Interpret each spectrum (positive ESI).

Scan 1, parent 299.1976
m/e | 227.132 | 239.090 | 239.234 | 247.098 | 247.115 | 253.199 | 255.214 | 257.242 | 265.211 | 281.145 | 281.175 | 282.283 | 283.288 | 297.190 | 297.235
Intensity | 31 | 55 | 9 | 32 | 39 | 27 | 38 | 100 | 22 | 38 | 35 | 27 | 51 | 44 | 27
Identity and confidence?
Ion formula probably C18H28NaO2+. Another ion of the same compound would help confirm this. Some main peaks are unassigned, so the spectrum may be mixed. RT 333 s.

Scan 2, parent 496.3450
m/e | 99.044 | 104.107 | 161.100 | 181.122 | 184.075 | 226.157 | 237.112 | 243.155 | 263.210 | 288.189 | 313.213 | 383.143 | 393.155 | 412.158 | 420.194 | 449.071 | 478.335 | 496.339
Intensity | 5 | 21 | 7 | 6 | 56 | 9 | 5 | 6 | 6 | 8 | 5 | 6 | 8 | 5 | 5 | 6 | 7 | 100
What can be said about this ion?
Losses from the precursor: H2O to 478.335. Candidate ion formulas, none certain: C28H50NO4S+ (66% of fragment height). Top candidate: [M+H]+ of C28H49NO4S. If C28H50NO4S+: fragment formulas: 478.335 C28H48NO3S+, 237.112 C13H17O4+, 226.157 C16H20N+, 184.075 C12H10NO+, 181.122 C11H17O2+, 161.100 C8H17OS+, 104.107 C5H14NO+, 99.044 C5H7O2+. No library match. RT 355 s.

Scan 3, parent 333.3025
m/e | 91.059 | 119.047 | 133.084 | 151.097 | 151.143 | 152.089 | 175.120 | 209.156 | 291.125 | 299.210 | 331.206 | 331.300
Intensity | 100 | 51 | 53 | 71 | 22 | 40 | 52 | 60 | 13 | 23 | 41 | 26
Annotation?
Ion formula probably C19H41O4+. A better scan would help confirm this. RT 382 s.

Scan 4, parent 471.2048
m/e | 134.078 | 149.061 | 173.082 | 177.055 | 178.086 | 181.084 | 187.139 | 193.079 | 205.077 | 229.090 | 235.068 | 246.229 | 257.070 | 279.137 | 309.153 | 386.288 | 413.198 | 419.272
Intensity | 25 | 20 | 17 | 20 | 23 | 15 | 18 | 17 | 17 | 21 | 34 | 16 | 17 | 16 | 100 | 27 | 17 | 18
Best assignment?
Ion formula probably C26H31O8+. A better scan would help confirm this. Some main peaks are unassigned, so the spectrum may be mixed. RT 244 s.

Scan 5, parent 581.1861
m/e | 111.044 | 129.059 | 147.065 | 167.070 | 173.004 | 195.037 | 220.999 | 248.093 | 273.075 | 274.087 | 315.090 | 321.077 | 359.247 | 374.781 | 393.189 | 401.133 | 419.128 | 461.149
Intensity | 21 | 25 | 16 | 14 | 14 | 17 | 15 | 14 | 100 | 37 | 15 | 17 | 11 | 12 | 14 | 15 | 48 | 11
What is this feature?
The ion is C27H33O14+. RT 190 s.

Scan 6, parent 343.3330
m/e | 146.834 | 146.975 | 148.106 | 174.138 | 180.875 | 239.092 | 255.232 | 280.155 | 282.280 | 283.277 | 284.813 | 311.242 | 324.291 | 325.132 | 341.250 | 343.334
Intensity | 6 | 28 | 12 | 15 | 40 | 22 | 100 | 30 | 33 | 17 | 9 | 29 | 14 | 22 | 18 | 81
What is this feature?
The ion is C20H43N2O2+. A better scan would help confirm this. RT 339 s.

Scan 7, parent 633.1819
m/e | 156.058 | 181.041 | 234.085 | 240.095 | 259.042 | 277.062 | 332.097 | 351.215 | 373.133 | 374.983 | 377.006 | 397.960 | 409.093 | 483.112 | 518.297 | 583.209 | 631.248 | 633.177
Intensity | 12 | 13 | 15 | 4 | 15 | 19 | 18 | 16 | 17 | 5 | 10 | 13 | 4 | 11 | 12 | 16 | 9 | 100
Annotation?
Tentatively Hesperidin, COc1ccc(C2CC(=O)c3c(O)cc(OC4OC(COC5OC(C)C(O)C(O)C5O)C(O)C(O)C4O)cc3O2)cc1O or a related isomer (C28H34O15, [M+Na]+). Another ion of the same compound would help confirm this. RT 197 s.
Annotated peaks: 156.058: C11H8O+•; 234.085: C11H15NaO4+•; 259.042: C8H12NaO8+; 373.133: C13H25O12+; 409.093: C13H22NaO13+; 633.177: C28H34NaO15+ (precursor)

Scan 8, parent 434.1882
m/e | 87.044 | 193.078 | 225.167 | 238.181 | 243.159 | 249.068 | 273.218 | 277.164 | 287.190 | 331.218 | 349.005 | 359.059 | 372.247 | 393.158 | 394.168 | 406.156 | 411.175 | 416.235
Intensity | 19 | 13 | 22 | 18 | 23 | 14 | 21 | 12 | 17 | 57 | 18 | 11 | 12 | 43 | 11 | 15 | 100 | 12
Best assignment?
Losses from the precursor: C2H4 to 406.156. Small ions: 87.044 C4H7O2+. No formula scored well. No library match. RT 354 s.

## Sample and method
Sample origin: Homo sapiens
Acquired on: maXis
Preparation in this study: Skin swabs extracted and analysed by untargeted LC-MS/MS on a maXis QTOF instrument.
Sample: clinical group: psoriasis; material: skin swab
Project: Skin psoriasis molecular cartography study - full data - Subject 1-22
